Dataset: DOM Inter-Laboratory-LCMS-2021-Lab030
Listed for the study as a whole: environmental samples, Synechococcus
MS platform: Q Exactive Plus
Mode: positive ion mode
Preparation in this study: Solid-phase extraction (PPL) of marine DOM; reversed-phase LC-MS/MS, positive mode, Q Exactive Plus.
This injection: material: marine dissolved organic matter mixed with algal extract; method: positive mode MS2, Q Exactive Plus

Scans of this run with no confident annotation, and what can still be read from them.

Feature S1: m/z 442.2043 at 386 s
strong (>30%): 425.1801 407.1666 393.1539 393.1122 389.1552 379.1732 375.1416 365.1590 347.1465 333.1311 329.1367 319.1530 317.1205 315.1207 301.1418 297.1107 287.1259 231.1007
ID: Likely formula C21H28O9 ([M+NH4]+, ion C21H32NO9+). Estimated probability 0.95.
Peaks:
231.1007 C14H15O3+
297.1107 C18H17O4+
301.1418 C18H21O4+
315.1207 C18H19O5+
317.1205 C14H21O8+
319.1530 C18H23O5+
329.1367 C19H21O5+
333.1311 C18H21O6+
347.1465 C19H23O6+ (loss of C2H9NO3)
375.1416 C20H23O7+ (loss of CH9NO2)
379.1732 C20H27O7+ (loss of CH5NO2)
407.1666 C21H27O8+ (loss of H2O + NH3)

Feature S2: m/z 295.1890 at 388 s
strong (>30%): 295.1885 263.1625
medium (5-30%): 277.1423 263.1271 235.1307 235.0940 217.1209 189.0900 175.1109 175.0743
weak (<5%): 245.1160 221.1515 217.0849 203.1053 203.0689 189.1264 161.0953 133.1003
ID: Likely formula C17H26O4 ([M+H]+, ion C17H27O4+). Estimated probability 0.84.
Peaks:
133.1003 C10H13+
161.0953 C11H13O+
175.1109 C12H15O+
189.1264 C13H17O+
217.1209 C14H17O2+ (loss of C3H10O2)
221.1515 C14H21O2+ (loss of C3H6O2)
235.1307 C14H19O3+ (loss of C3H8O)
263.1625 C16H23O3+ (loss of CH4O)
295.1885 C17H27O4+ (precursor)

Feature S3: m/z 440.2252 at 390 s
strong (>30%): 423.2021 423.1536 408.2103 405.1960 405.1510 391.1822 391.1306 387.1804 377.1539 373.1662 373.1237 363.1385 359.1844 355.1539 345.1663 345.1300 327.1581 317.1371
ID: Unknown.
